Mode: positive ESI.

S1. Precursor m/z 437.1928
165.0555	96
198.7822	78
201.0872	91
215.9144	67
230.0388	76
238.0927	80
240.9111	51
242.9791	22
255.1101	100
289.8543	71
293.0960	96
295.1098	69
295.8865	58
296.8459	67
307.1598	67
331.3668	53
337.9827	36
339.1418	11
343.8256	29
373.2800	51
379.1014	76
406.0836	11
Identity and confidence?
Ion formula probably C24H30NaO6+. A better scan would help confirm this. Much of the strong signal is not assigned to this ion. RT = 314 s

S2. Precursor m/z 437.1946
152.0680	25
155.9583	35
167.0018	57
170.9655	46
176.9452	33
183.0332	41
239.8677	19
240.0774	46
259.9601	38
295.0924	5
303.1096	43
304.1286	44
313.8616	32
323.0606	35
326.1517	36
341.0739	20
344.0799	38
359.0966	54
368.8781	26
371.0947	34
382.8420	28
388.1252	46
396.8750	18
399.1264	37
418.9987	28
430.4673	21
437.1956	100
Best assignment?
Ion formula probably C24H30NaO6+. A better scan would help confirm this. Much of the strong signal is not assigned to this ion. RT = 320 s

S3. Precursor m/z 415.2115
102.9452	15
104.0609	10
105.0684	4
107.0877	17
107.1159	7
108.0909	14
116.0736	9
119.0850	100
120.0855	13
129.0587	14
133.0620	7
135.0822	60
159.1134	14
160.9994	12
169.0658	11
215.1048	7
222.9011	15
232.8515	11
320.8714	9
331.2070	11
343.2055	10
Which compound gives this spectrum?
Ion formula probably C24H31O6+. Estimated probability 0.88. RT = 321 s.
Chance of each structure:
  COCC(Cc1ccc(OC)c(OC)c1)C(COC)Cc1cc(OC)c2c(c1)OCO2 as [M+H-H2O]+, p=0.30
  Dimethyldibenzylidene sorbitol, Cc1ccc(C2OC3COC(c4ccc(C)c(C)c4)OC3C(C(O)CO)O2)cc1C as [M+H]+, p=0.17
  other, p=0.53
Peaks:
  107.0877 C8H11+
  119.0850 C9H11+
  135.0822 C9H11O+
  169.0658 C12H9O+
  215.1048 C14H15O2+

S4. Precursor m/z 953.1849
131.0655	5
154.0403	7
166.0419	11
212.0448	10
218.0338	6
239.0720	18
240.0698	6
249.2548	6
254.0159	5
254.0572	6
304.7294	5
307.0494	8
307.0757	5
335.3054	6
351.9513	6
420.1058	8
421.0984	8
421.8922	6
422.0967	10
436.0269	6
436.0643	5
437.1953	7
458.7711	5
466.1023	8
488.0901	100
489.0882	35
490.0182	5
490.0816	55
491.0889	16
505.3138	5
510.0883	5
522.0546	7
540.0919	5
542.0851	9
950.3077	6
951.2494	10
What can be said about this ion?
Tentatively Cc1c(OCC(=O)NC(Cc2ccc(Cl)cc2)C(=O)O)ccc2c1oc(=O)c1ccccc12 (C25H20ClNO6, [2M+Na]+). This ion alone may not settle the call. Estimated probability 0.54. RT = 328 s.
Peaks:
  166.0419 C9H9ClN+
  212.0448 C8H12ClNNaO2+
  240.0698 C7H14NO8+

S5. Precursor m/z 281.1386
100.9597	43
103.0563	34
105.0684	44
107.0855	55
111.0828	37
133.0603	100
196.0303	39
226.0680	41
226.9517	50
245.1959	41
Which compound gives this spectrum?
Ion formula probably C15H21O5+. A better scan would help confirm this. Much of the strong signal is not assigned to this ion. RT = 334 s

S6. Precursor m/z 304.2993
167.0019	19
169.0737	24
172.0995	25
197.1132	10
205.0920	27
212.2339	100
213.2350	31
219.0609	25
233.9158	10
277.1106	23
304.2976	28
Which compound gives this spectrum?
Ion formula probably C21H38N+. Much of the strong signal is not assigned to this ion. RT = 337 s

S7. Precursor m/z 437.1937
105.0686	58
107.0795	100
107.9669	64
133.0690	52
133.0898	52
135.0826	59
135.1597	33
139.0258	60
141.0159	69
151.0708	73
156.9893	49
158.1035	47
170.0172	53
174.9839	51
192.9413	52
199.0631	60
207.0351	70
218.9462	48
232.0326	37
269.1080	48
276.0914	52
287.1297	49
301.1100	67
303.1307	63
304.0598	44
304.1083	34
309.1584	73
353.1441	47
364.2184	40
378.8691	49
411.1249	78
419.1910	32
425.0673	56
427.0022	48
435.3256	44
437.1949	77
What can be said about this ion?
Ion formula probably C24H30NaO6+. This ion alone may not settle the call. Much of the strong signal is not assigned to this ion. RT = 339 s

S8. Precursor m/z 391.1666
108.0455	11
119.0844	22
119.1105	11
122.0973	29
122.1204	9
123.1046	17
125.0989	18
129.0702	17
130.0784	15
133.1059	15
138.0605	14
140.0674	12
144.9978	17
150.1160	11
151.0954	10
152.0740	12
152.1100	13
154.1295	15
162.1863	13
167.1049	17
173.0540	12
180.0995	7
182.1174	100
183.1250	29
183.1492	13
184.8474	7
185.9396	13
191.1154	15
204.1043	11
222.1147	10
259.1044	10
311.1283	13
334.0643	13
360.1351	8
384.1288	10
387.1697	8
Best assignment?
Fragments with one fitting formula: 122.0973 C8H12N+. Formula candidates: C20H27N2O4S+ (score 0.11, explains 74%). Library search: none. RT = 343 s

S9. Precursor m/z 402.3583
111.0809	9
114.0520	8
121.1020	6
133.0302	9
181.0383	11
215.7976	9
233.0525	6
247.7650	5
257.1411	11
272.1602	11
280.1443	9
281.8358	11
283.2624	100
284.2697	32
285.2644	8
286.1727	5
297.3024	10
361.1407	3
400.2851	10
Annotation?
Ion formula probably C23H48NO4+. A better scan would help confirm this. Estimated probability 0.69. RT = 353 s.
Peaks:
  111.0809 C7H11O+
  121.1020 C9H13+
  283.2624 C18H35O2+

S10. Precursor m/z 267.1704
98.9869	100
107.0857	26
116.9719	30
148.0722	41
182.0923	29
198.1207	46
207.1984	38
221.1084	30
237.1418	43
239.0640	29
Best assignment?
Ion formula C12H28O4P+; adduct and structure open. A better scan would help confirm this. Much of the strong signal is not assigned to this ion. RT = 354 s

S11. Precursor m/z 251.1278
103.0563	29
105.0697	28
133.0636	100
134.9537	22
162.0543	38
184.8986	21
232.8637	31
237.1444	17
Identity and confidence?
Ion C14H19O4+, likely [M+H]+ of C14H18O4; structure open. Estimated probability 0.73. RT = 358 s.
Peaks:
  103.0563 C8H7+
  105.0697 C8H9+
  133.0636 C9H9O+

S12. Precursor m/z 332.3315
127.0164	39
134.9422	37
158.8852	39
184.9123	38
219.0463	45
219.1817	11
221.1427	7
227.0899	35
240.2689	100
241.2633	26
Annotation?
[M]+ of C23H42N; a weak lead is Benzyl-dimethyl-tetradecylammonium, CCCCCCCCCCCCCC[N+](C)(C)Cc1ccccc1 or something close to it. Much of the strong signal is not assigned to this ion. RT = 363 s

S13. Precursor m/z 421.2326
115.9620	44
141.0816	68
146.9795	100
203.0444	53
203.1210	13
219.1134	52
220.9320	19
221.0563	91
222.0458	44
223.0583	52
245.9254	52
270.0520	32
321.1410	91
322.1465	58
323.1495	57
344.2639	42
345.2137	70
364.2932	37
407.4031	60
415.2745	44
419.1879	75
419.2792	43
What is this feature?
Ion formula C18H39NaO7P+; adduct and structure open. RT = 367 s

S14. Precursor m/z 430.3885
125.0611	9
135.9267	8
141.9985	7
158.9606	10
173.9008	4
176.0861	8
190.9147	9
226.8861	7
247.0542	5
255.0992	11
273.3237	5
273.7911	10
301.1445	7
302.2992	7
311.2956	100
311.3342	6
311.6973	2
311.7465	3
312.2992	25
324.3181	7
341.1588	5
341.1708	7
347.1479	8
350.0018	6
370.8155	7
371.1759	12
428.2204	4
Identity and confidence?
Ion formula probably C25H52NO4+. Estimated probability 0.63. RT = 378 s.
Peaks:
  125.0611 C7H9O2+
  311.2956 C20H39O2+
  311.3342 C21H43O+

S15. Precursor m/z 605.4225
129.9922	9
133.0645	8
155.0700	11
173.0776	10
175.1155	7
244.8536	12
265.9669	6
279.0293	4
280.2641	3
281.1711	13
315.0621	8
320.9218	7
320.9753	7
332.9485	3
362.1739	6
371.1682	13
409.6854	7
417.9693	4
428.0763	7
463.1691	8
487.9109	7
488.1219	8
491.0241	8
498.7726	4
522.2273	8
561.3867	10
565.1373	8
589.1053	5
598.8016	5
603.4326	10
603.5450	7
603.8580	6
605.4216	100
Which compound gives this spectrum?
Ion formula probably C30H62NaO10+. This ion alone may not settle the call. RT = 383 s

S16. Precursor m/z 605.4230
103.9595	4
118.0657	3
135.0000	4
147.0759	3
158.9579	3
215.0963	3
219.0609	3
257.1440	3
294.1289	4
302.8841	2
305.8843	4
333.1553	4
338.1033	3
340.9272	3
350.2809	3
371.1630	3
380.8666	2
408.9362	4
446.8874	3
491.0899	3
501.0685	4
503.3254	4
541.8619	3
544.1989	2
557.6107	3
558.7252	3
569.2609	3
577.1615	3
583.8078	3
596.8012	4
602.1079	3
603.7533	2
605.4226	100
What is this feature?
Ion formula probably C30H62NaO10+. This ion alone may not settle the call. RT = 387 s

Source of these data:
Mass spectrometer: maXis
Method: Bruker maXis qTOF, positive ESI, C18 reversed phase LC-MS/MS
Run type: standard
Material: natural product library compound MLS001159063
Project: NIH Natural Products Library
MassIVE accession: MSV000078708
